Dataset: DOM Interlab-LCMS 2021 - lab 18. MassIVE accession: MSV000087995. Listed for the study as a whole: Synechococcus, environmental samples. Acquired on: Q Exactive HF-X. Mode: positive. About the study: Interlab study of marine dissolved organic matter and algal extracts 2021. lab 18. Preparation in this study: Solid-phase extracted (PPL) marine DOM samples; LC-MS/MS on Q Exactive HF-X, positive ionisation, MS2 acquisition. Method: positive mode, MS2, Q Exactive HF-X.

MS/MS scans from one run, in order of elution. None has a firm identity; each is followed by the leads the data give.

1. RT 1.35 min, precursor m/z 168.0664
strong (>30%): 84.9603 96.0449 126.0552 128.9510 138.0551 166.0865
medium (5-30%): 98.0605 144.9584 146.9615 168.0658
Best ion formula, uncertain: C8H10NO3+. Possibly formed in the source.
Peak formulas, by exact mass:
168.0658 C8H10NO3+ precursor
138.0551 C7H8NO2+ loss of CH2O
126.0552 C6H8NO2+ loss of C2H2O
98.0605 C5H8NO+ loss of C3H2O2
96.0449 C5H6NO+ loss of C3H4O2

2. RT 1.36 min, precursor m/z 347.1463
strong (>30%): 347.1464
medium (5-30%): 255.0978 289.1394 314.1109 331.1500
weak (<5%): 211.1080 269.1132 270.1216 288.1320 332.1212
Ion C14H23N2O8+, likely [M+H]+ of C14H22N2O8; structure open.
Peak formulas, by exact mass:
347.1464 C14H23N2O8+ precursor
332.1212 C13H20N2O8+•
314.1109 C13H18N2O7+•
289.1394 C12H21N2O6+ loss of C2H2O2
288.1320 C12H20N2O6+•
270.1216 C12H18N2O5+•
269.1132 C12H17N2O5+ loss of C2H6O3
255.0978 C11H15N2O5+ loss of C3H8O3
211.1080 C10H15N2O3+

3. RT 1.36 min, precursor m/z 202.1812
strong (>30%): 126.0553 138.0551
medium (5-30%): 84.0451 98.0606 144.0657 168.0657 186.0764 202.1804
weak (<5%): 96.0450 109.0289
The ion is C11H24NO2+. This scan alone may not settle the call. Much of the strong signal is not assigned to this ion.

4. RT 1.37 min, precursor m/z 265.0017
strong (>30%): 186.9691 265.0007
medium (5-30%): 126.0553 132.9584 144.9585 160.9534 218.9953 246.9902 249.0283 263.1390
Losses from the precursor: H2O to 246.9902, CH2O2 to 218.9953, C5H8O4 to 132.9584.

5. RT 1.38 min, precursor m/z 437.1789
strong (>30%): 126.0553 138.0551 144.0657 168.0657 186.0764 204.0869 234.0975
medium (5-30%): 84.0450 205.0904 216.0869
Tentatively (NAG)(anMUR)-None, CC(=O)NC1C(OC2C3COC(O3)C(N)C2OC(C)C(=O)O)OC(CO)C(O)C1O or a related isomer (C17H28N2O11, [M+H]+). Class: Organooxygen compounds.
Peak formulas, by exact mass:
234.0975 C9H16NO6+
216.0869 C9H14NO5+
204.0869 C8H14NO5+
186.0764 C8H12NO4+
168.0657 C8H10NO3+
144.0657 C6H10NO3+
138.0551 C7H8NO2+
126.0553 C6H8NO2+
84.0450 C4H6NO+
Candidates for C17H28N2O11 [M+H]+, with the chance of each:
0.20 (NAG)(anMUR)-None, CC(=O)NC1C(OC2C3COC(O3)C(N)C2OC(C)C(=O)O)OC(CO)C(O)C1O
0.80 other

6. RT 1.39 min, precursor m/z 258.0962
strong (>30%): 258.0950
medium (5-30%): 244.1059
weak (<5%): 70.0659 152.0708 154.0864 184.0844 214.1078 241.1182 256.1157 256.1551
The ion is C9H17NNaO6+. This ion alone may not settle the call.

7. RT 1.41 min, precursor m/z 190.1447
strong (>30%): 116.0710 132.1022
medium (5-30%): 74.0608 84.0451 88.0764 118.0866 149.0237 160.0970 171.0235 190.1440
Ion C9H20NO3+, likely [M+H]+ of C9H19NO3; structure open.
Peak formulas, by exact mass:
190.1440 C9H20NO3+ precursor
160.0970 C7H14NO3+ loss of C2H6
132.1022 C6H14NO2+ loss of C3H6O
118.0866 C5H12NO2+ loss of C4H8O
116.0710 C5H10NO2+ loss of C4H10O
88.0764 C4H10NO+
84.0451 C4H6NO+
74.0608 C3H8NO+

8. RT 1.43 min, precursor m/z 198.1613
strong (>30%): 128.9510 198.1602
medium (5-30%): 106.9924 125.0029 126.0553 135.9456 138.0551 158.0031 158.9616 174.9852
Best ion formula, uncertain: C10H20N3O+. The call may need more than this one scan. Much of the strong signal is not assigned to this ion.

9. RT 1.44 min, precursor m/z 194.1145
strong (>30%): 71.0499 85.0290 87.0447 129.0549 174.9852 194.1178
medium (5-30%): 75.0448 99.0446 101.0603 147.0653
Candidate ion formulas, none certain: C6H16N3O4+, score 0.84. Top candidate: [M+H]+ of C6H15N3O4. If C6H16N3O4+: peaks explained: 101.0603 C5H9O2+, 99.0446 C5H7O2+, 87.0447 C4H7O2+, 85.0290 C4H5O2+, 75.0448 C3H7O2+, 71.0499 C4H7O+.

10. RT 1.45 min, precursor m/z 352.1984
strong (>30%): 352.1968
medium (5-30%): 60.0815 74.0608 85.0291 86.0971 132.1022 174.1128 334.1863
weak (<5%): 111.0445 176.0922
The ion is C15H30NO8+. This scan alone may not settle the call.
Peak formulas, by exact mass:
352.1968 C15H30NO8+ precursor
334.1863 C15H28NO7+ loss of H2O
176.0922 C7H14NO4+
174.1128 C8H16NO3+
132.1022 C6H14NO2+
111.0445 C6H7O2+
86.0971 C5H12N+
85.0291 C4H5O2+
74.0608 C3H8NO+
60.0815 C3H10N+

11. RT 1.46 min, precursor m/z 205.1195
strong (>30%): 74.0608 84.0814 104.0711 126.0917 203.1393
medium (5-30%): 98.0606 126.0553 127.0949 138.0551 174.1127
Ion C8H17N2O4+, likely [M+H]+ of C8H16N2O4; structure open. Class: Carboxylic acids and derivatives.
Peak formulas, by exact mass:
138.0551 C7H8NO2+ loss of CH9NO2
126.0917 C7H12NO+ loss of CH5NO3
126.0553 C6H8NO2+ loss of C2H9NO2
104.0711 C4H10NO2+
98.0606 C5H8NO+
84.0814 C5H10N+
74.0608 C3H8NO+

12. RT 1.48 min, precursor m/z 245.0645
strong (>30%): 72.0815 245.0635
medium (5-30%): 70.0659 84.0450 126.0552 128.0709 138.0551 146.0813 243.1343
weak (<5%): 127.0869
Fragments with one fitting formula: 84.0450 C4H6NO+, 70.0659 C4H8N+.

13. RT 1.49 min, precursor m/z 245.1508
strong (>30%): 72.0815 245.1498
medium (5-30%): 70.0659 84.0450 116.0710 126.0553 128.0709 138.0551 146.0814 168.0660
Best ion formula, uncertain: C11H21N2O4+. The call may need more than this one scan.
Peak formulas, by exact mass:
245.1498 C11H21N2O4+ precursor
168.0660 C8H10NO3+ loss of C3H11NO
146.0814 C6H12NO3+ loss of C5H9NO
128.0709 C6H10NO2+
126.0553 C6H8NO2+
116.0710 C5H10NO2+
84.0450 C4H6NO+
72.0815 C4H10N+
70.0659 C4H8N+

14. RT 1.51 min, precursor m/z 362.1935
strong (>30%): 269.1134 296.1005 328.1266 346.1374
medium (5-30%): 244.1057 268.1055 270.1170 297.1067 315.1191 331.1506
Probably not a sample metabolite as such: calcium adduct ion, CaC15H34N2O3S+.

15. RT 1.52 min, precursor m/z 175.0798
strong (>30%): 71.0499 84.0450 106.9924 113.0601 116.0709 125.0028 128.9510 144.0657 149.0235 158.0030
Fragments with one fitting formula: 71.0499 C4H7O+.

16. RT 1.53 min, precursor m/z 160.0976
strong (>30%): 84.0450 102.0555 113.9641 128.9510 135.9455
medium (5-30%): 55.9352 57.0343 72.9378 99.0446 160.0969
The ion is C7H14NO3+. Possibly formed in the source. Much of the strong signal is not assigned to this ion.

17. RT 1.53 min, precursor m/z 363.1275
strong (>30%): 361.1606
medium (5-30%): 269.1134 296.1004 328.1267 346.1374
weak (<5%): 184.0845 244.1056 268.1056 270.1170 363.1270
The ion is C13H24NaO10+. This ion alone may not settle the call. Much of the strong signal is not assigned to this ion.

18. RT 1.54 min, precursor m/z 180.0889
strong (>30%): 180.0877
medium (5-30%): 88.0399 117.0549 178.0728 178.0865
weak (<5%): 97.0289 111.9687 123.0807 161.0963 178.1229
Fragments with one fitting formula: 88.0399 C3H6NO2+.

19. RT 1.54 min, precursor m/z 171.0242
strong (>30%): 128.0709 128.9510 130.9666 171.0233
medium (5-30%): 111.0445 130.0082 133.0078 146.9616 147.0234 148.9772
Fragments with one fitting formula: 111.0445 C6H7O2+.

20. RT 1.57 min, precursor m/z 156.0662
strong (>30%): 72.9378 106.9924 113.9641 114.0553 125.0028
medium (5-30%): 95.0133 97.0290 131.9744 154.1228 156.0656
The ion is C7H10NO3+. This ion alone may not settle the call. Much of the strong signal is not assigned to this ion.

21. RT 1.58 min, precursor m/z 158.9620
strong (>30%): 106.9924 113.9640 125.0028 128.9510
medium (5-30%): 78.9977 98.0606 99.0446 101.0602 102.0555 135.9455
Losses from the precursor: CH2O to 128.9510.

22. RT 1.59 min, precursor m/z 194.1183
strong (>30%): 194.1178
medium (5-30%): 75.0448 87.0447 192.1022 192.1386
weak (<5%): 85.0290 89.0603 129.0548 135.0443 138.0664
Ion C11H16NO2+, likely [M+H]+ of C11H15NO2; structure open.
Peak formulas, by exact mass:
194.1178 C11H16NO2+ precursor
135.0443 C8H7O2+ loss of C3H9N
87.0447 C4H7O2+
85.0290 C4H5O2+
75.0448 C3H7O2+

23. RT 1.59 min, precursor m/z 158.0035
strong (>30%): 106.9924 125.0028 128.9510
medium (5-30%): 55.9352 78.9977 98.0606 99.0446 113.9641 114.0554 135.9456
Unknown.

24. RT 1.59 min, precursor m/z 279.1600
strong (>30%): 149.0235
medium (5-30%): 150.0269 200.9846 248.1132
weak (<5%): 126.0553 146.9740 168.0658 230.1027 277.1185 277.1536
Tentatively Dibutyl phthalate, CCCCOC(=O)c1ccccc1C(=O)OCCCC or a related isomer (C16H22O4, [M+H]+). Class: Benzene and substituted derivatives.
Peak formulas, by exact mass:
149.0235 C8H5O3+
Candidates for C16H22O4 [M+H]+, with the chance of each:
0.24 Dibutyl phthalate, CCCCOC(=O)c1ccccc1C(=O)OCCCC
0.20 Butyl isobutyl phthalate, CCCCOC(=O)c1ccccc1C(=O)OCC(C)C
0.05 Octyl hydrogen phthalate, CCCCCCCCOC(=O)c1ccccc1C(=O)O
0.03 Diisobutyl phthalate, CC(C)COC(=O)c1ccccc1C(=O)OCC(C)C
0.48 other

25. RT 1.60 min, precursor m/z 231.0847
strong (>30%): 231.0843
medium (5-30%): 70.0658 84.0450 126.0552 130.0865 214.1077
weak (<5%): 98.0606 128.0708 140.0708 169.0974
Fragments with one fitting formula: 98.0606 C5H8NO+, 84.0450 C4H6NO+, 70.0658 C4H8N+. Often a marker: 84.0450 (glutamate or glutamine fragment), 70.0658 (proline immonium); isomers are possible.

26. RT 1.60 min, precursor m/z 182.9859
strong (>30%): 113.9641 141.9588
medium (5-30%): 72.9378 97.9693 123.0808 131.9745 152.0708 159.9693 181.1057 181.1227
Likely inorganic or metal-containing ion.

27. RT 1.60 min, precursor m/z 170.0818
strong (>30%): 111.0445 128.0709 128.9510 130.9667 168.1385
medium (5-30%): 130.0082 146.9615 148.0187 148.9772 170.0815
The ion is C8H12NO3+. Possibly formed in the source. Much of the strong signal is not assigned to this ion.

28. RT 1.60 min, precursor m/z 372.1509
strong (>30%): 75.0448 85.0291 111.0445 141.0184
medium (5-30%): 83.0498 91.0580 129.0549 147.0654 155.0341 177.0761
Tentatively COC1OC(C(=O)O)C(OC2OC(C)C(O)C(O)C2O)C(O)C1O or a related isomer (C13H22O11, [M+NH4]+). Class: Organooxygen compounds.
Peak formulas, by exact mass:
177.0761 C7H13O5+
155.0341 C7H7O4+
147.0654 C6H11O4+
141.0184 C6H5O4+
129.0549 C6H9O3+
111.0445 C6H7O2+
85.0291 C4H5O2+
83.0498 C5H7O+
75.0448 C3H7O2+

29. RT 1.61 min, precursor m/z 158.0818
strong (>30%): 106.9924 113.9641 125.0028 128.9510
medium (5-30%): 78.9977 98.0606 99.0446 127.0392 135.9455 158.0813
Ion C7H12NO3+, likely [M+H]+ of C7H11NO3; structure open. Much of the strong signal is not assigned to this ion.

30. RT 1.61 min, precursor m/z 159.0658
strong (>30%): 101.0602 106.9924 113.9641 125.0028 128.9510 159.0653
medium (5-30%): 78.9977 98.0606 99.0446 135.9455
Best ion formula, uncertain: C7H11O4+. This ion alone may not settle the call. Much of the strong signal is not assigned to this ion.
